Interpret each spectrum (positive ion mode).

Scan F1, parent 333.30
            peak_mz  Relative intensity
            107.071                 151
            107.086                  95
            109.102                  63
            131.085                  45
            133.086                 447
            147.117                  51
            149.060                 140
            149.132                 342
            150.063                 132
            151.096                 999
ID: Low-mass fragments fit 133.086 C6H13O3+, 109.102 C8H13+, 107.086 C8H11+, 107.071 C4H11O3+. No confident formula. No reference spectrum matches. It comes off at 373 s.

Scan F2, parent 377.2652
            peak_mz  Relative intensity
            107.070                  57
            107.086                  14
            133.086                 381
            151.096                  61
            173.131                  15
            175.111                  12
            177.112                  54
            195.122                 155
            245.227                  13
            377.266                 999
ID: Low-mass fragments fit 133.086 C6H13O3+, 107.070 C4H11O3+. No confident formula. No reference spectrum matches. It comes off at 375 s.

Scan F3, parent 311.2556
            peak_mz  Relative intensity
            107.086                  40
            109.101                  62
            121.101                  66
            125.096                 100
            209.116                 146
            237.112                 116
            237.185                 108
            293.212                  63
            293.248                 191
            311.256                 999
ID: Low-mass fragments fit 109.101 C8H13+, 107.086 C8H11+. No confident formula. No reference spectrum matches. It comes off at 375 s.

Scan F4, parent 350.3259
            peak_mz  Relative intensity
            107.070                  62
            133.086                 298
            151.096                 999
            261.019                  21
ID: Low-mass fragments fit 133.086 C6H13O3+, 107.070 C4H11O3+. No confident formula. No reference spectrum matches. It comes off at 376 s.

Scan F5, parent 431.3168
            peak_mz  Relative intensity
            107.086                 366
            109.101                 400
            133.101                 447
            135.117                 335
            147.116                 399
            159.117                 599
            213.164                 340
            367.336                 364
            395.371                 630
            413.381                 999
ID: Low-mass fragments fit 159.117 C12H15+, 147.116 C11H15+, 135.117 C10H15+, 133.101 C10H13+, 109.101 C8H13+, 107.086 C8H11+. No confident formula. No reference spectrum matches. It comes off at 376 s.

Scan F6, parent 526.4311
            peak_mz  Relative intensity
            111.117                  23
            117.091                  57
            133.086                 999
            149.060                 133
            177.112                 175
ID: Low-mass fragments fit 133.086 C6H13O3+, 117.091 C6H13O2+. No confident formula. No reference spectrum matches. It comes off at 377 s.

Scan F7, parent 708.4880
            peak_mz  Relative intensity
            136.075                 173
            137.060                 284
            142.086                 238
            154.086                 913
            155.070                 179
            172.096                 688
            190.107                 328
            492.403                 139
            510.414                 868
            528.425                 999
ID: Low-mass fragments fit 155.070 C8H11O3+, 154.086 C8H12NO2+, 142.086 C7H12NO2+, 136.075 C8H10NO+. No confident formula. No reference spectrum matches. It comes off at 377 s.

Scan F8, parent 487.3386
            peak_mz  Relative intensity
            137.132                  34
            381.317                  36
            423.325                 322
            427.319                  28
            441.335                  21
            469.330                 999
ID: No confident formula. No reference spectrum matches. It comes off at 378 s.

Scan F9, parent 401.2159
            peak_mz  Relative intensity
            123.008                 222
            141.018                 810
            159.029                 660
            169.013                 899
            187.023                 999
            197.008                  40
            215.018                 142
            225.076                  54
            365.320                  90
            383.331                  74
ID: No confident formula. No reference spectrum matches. It comes off at 378 s.

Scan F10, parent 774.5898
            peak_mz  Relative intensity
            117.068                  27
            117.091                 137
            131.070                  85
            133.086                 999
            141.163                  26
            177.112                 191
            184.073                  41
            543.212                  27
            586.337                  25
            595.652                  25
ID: Low-mass fragments fit 133.086 C6H13O3+, 131.070 C6H11O3+, 117.091 C6H13O2+. No confident formula. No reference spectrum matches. It comes off at 378 s.

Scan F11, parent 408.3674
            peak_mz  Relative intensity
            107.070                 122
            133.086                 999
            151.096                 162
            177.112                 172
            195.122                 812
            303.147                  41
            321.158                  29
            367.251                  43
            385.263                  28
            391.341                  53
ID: Low-mass fragments fit 133.086 C6H13O3+, 107.070 C4H11O3+. No confident formula. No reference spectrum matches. It comes off at 379 s.

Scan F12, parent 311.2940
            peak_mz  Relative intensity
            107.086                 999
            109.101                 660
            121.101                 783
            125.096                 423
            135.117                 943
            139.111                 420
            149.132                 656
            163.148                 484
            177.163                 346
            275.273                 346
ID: Low-mass fragments fit 139.111 C9H15O+, 125.096 C8H13O+, 109.101 C8H13+, 107.086 C8H11+. No confident formula. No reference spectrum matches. It comes off at 379 s.

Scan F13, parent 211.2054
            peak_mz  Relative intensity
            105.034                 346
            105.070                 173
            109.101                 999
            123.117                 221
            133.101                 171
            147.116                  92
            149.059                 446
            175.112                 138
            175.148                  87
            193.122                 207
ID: Low-mass fragments fit 123.117 C9H15+, 109.101 C8H13+. No confident formula. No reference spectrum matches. It comes off at 380 s.

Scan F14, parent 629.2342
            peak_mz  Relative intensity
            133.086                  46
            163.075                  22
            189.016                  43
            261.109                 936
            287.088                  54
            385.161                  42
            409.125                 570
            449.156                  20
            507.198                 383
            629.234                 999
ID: No confident formula. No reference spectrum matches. It comes off at 380 s.

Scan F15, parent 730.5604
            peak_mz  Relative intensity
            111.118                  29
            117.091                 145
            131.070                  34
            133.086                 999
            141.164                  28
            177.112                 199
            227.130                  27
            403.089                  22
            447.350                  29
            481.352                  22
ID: Low-mass fragments fit 133.086 C6H13O3+, 117.091 C6H13O2+. No confident formula. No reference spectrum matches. It comes off at 382 s.

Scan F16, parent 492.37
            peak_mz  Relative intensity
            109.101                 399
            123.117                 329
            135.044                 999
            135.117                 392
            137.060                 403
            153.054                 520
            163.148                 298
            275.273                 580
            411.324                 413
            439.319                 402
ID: Low-mass fragments fit 163.148 C12H19+, 153.054 C8H9O3+, 135.117 C10H15+, 123.117 C9H15+, 109.101 C8H13+. No confident formula. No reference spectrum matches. It comes off at 383 s.

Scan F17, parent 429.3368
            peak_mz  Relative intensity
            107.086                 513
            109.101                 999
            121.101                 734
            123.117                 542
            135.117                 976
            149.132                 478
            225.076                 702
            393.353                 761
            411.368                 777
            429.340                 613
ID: Low-mass fragments fit 149.132 C11H17+, 135.117 C10H15+, 123.117 C9H15+, 109.101 C8H13+, 107.086 C8H11+. No confident formula. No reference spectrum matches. It comes off at 383 s.

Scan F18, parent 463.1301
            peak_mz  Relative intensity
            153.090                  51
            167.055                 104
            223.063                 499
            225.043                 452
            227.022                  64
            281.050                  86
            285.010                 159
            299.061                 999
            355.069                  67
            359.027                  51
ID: No confident formula. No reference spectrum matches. It comes off at 383 s.

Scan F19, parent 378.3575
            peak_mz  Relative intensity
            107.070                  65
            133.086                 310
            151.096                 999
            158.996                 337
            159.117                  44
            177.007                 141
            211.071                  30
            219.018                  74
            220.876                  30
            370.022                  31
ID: Low-mass fragments fit 133.086 C6H13O3+, 107.070 C4H11O3+. No confident formula. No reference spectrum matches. It comes off at 384 s.

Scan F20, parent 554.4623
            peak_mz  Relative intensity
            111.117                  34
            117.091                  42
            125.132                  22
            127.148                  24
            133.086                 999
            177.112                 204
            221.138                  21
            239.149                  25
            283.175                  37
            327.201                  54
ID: Low-mass fragments fit 133.086 C6H13O3+. No confident formula. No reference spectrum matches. It comes off at 384 s.

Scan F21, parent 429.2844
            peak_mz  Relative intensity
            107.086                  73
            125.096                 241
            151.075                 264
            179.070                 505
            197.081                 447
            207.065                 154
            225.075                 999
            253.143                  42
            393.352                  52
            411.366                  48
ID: Low-mass fragments fit 125.096 C8H13O+, 107.086 C8H11+. No confident formula. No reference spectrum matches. It comes off at 385 s.

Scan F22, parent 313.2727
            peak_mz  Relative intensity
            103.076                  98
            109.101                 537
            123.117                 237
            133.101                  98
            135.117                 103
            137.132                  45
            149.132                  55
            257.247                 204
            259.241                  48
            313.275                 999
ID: Low-mass fragments fit 137.132 C10H17+, 123.117 C9H15+, 109.101 C8H13+, 103.076 C5H11O2+. No confident formula. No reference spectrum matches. It comes off at 386 s.

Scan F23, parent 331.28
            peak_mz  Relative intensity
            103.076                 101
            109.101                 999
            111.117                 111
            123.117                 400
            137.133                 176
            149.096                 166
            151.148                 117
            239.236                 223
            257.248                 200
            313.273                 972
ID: Low-mass fragments fit 123.117 C9H15+, 111.117 C8H15+, 109.101 C8H13+, 103.076 C5H11O2+. No confident formula. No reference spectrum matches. It comes off at 386 s.

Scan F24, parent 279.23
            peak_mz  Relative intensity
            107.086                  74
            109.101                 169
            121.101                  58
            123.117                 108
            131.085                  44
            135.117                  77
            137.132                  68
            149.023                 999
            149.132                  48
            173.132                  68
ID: Low-mass fragments fit 137.132 C10H17+, 135.117 C10H15+, 123.117 C9H15+. No confident formula. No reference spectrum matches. It comes off at 387 s.

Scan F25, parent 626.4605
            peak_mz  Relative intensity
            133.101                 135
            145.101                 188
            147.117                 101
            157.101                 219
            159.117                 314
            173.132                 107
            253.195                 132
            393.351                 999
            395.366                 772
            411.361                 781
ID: Low-mass fragments fit 173.132 C13H17+, 159.117 C12H15+, 157.101 C12H13+, 147.117 C11H15+, 145.101 C11H13+, 133.101 C10H13+. No confident formula. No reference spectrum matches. It comes off at 387 s.

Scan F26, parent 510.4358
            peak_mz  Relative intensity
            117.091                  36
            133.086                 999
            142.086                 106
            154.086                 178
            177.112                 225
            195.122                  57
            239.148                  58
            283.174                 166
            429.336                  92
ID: Low-mass fragments fit 154.086 C8H12NO2+, 142.086 C7H12NO2+, 133.086 C6H13O3+. No confident formula. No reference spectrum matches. It comes off at 388 s.

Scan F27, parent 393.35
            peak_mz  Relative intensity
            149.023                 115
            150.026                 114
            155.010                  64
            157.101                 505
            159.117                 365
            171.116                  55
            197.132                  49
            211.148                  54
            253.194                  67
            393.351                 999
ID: Low-mass fragments fit 171.116 C13H15+, 159.117 C12H15+, 157.101 C12H13+. No confident formula. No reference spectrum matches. It comes off at 389 s.

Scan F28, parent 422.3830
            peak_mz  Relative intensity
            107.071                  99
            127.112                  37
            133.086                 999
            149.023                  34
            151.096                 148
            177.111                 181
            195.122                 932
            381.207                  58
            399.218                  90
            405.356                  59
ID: Low-mass fragments fit 151.096 C6H15O4+, 133.086 C6H13O3+, 107.071 C4H11O3+. No confident formula. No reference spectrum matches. It comes off at 389 s.

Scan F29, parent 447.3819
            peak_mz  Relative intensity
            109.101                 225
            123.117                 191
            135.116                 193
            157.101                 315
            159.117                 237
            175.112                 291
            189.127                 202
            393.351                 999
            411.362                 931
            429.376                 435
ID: Low-mass fragments fit 159.117 C12H15+, 157.101 C12H13+, 135.116 C10H15+, 123.117 C9H15+, 109.101 C8H13+. No confident formula. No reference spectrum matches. It comes off at 389 s.

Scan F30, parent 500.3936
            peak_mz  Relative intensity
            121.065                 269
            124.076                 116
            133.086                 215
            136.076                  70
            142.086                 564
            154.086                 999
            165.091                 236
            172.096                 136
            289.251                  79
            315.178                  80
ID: Low-mass fragments fit 154.086 C8H12NO2+, 142.086 C7H12NO2+, 136.076 C8H10NO+, 133.086 C6H13O3+, 124.076 C7H10NO+, 121.065 C8H9O+. No confident formula. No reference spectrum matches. It comes off at 389 s.

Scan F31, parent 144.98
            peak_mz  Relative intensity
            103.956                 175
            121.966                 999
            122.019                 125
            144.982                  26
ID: Reads as inorganic or metal-containing ion. Estimated probability 0.80. It comes off at 390 s.

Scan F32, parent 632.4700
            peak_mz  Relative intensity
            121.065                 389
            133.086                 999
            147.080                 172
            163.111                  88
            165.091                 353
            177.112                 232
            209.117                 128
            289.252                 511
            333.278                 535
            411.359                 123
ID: Low-mass fragments fit 133.086 C6H13O3+, 121.065 C8H9O+. No confident formula. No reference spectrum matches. It comes off at 390 s.

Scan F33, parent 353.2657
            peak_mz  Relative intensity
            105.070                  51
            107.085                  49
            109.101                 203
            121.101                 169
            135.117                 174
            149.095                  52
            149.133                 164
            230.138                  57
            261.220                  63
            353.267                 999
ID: Low-mass fragments fit 149.133 C11H17+, 135.117 C10H15+, 109.101 C8H13+, 107.085 C8H11+, 105.070 C8H9+. No confident formula. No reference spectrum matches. It comes off at 390 s.

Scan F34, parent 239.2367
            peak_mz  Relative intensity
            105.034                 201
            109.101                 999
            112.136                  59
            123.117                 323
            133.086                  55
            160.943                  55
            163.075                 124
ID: Low-mass fragments fit 123.117 C9H15+, 109.101 C8H13+. No confident formula. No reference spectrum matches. It comes off at 391 s.

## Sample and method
Listed for the study as a whole: Homo sapiens, Felis catus
MS platform: qExactive
Extract: 70% methanol swab extract
Method: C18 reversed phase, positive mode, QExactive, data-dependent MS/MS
Dataset: Fermentation Festival Samples GNPS
Tags: Fermentation
